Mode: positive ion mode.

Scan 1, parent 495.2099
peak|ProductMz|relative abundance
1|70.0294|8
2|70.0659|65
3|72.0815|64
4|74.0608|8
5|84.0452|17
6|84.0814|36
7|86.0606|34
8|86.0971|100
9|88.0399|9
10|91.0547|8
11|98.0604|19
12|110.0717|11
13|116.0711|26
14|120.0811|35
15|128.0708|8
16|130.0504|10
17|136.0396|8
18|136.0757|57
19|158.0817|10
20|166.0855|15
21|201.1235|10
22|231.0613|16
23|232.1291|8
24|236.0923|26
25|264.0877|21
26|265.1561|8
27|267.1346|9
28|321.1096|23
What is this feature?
C22H31N4O9+; most likely C22H30N4O9 as [M+H]+. No structure assigned. This scan alone may not settle the call. Retention time: 536 s.
Peaks: 321.1096 C15H17N2O6+; 267.1346 C13H19N2O4+; 265.1561 C14H21N2O3+; 264.0877 C13H14NO5+; 236.0923 C12H14NO4+; 232.1291 C9H18N3O4+; 231.0613 C8H11N2O6+; 201.1235 C9H17N2O3+; 166.0855 C7H10N4O+•; 158.0817 C7H12NO3+; 136.0757 C8H10NO+; 136.0396 C7H6NO2+; 130.0504 C5H8NO3+; 128.0708 C6H10NO2+; 120.0811 C8H10N+; 116.0711 C5H10NO2+; 110.0717 C5H8N3+; 98.0604 C5H8NO+; 91.0547 C7H7+; 88.0399 C3H6NO2+; 86.0971 C5H12N+; 86.0606 C4H8NO+; 84.0814 C5H10N+; 84.0452 C4H6NO+; 74.0608 C3H8NO+; 72.0815 C4H10N+; 70.0659 C4H8N+; 70.0294 C3H4NO+

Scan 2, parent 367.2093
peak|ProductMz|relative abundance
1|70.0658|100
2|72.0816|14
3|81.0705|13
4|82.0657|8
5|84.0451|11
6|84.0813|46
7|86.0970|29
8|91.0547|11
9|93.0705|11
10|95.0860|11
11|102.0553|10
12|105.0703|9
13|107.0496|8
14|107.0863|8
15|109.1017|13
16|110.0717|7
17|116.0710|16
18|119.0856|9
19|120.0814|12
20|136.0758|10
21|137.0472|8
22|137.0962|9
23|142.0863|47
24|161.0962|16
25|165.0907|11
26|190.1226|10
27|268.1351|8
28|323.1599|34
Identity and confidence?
By mass alone: 142.0863 C7H12NO2+, 137.0962 C9H13O+, 136.0758 C8H10NO+, 120.0814 C8H10N+, 119.0856 C9H11+, 116.0710 C5H10NO2+, 110.0717 C5H8N3+, 109.1017 C8H13+, 107.0496 C7H7O+, 105.0703 C8H9+, 102.0553 C4H8NO2+, 95.0860 C7H11+, 93.0705 C7H9+, 91.0547 C7H7+, 86.0970 C5H12N+, 84.0813 C5H10N+, 84.0451 C4H6NO+, 82.0657 C5H8N+, 81.0705 C6H9+. Possible markers: 86.0970 (leucine or isoleucine immonium), 84.0813 (lysine or pipecolate immonium). Retention time: 539 s.

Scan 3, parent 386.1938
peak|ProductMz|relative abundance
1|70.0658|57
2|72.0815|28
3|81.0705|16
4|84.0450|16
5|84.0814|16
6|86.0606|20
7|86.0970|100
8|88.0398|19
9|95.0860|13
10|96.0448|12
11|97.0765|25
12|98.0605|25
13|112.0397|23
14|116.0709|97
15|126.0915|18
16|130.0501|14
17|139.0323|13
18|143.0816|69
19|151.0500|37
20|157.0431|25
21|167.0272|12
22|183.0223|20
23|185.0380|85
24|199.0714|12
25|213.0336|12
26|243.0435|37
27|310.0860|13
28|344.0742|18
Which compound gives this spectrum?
By mass alone: 151.0500 C7H7N2O2+, 143.0816 C6H11N2O2+, 130.0501 C5H8NO3+, 126.0915 C7H12NO+, 116.0709 C5H10NO2+, 112.0397 C5H6NO2+, 98.0605 C5H8NO+, 97.0765 C5H9N2+, 96.0448 C5H6NO+, 95.0860 C7H11+, 88.0398 C3H6NO2+, 86.0970 C5H12N+, 86.0606 C4H8NO+, 84.0814 C5H10N+, 84.0450 C4H6NO+, 81.0705 C6H9+. Possible markers: 86.0970 (leucine or isoleucine immonium), 84.0814 (lysine or pipecolate immonium), 84.0450 (glutamate or glutamine fragment). Retention time: 543 s.

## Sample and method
Organism: Streptomyces clavuligerus
Strain: ATCC 27064
Title: Streptomyces clavuligerus Lab
Accession: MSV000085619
